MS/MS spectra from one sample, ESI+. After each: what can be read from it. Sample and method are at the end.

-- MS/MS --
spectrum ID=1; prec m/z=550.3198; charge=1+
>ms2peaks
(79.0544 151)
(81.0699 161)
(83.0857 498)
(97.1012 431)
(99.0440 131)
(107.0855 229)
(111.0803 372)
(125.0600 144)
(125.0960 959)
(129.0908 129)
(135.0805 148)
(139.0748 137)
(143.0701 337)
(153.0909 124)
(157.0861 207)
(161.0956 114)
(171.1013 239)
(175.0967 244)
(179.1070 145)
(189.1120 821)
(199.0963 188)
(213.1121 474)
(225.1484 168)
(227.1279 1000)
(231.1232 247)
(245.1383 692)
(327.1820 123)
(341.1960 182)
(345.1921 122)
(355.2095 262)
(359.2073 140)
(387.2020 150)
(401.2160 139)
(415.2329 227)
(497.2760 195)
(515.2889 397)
Ion formula probably C26H48NO11+. (p = 0.64). RT 4.6 min.

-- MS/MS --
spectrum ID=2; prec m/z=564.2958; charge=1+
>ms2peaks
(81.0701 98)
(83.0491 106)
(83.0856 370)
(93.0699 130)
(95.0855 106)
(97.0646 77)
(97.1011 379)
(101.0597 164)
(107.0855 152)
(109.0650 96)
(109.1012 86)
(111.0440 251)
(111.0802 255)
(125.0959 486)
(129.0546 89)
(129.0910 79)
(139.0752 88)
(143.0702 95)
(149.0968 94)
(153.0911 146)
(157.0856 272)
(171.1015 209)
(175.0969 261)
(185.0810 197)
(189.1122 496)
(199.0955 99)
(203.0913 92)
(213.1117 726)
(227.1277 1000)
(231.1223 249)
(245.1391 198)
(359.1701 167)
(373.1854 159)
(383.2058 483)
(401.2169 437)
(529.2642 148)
Low-mass fragments fit 111.0802 C7H11O+, 97.1011 C7H13+, 83.0856 C6H11+. RT 4.6 min.

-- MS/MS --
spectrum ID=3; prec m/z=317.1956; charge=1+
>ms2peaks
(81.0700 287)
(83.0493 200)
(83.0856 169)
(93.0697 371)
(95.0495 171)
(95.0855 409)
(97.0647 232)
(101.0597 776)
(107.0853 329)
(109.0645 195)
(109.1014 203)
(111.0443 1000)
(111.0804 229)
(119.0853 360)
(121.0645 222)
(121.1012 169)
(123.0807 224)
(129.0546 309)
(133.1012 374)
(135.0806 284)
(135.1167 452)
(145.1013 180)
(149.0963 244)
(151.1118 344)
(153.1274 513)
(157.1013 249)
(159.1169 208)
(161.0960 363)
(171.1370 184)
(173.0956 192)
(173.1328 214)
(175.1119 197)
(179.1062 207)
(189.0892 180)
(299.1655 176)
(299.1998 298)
Neutral losses: C6H10O4 to 171.1370. Ion formula probably C16H29O6+. A better scan would help confirm this. (p = 0.85). RT 4.6 min.

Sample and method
Study organism: Homo sapiens
Mass spectrometer: Q Exactive
Material: surface swab
Extract: ethanol
Setting: house
Dataset: Homechem LCMS data
